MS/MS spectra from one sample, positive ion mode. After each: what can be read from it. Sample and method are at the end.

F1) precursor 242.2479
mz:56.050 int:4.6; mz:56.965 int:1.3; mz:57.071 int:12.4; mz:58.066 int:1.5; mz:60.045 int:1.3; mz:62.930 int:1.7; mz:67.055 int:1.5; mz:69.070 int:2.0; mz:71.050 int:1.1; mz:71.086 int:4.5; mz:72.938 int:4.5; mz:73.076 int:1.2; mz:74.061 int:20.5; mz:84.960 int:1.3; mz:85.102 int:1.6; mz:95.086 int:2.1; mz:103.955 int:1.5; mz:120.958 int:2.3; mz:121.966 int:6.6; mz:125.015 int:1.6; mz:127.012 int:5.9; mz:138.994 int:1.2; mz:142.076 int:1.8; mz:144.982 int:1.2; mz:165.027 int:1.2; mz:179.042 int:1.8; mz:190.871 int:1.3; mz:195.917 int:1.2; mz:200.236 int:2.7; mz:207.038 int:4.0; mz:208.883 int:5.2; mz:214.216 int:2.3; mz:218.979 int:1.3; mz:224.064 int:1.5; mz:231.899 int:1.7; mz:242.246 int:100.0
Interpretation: By mass alone: 85.102 C6H13+, 74.061 C3H8NO+, 71.086 C5H11+, 71.050 C4H7O+, 69.070 C5H9+, 60.045 C2H6NO+, 58.066 C3H8N+, 57.071 C4H9+, 56.050 C3H6N+. Observed at 1.2 min.

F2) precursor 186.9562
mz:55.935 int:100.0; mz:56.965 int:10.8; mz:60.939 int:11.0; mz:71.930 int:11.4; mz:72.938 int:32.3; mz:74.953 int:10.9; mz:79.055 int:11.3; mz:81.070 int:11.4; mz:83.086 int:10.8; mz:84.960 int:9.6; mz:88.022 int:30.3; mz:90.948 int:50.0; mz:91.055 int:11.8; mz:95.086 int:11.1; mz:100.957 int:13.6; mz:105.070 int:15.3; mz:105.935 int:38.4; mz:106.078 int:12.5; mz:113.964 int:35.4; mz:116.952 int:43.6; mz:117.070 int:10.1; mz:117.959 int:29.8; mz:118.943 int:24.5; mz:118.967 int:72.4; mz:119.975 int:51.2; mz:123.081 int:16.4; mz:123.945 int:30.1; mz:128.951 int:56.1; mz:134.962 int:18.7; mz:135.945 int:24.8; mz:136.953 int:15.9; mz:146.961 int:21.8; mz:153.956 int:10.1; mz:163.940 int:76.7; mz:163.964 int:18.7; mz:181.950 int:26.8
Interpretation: Reads as inorganic or metal-containing ion. (p = 0.80). Observed at 1.3 min.

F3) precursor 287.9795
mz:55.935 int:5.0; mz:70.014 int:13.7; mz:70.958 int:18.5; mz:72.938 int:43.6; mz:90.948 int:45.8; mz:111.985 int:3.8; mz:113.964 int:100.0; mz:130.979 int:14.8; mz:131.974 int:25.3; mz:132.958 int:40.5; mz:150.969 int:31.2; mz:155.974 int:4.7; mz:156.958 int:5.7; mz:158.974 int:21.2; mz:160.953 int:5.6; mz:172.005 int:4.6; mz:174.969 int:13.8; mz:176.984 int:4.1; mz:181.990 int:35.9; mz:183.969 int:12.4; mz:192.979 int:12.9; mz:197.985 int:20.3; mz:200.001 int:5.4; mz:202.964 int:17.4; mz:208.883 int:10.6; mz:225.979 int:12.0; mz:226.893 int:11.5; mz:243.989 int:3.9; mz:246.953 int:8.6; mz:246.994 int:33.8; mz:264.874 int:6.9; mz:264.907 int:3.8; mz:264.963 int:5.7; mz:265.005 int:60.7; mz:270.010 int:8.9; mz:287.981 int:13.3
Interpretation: Reads as inorganic or metal-containing ion. (p = 0.80). Observed at 1.3 min.

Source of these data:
Acquired on: q-exactive plus
Sample: run type: pooled QC
Title: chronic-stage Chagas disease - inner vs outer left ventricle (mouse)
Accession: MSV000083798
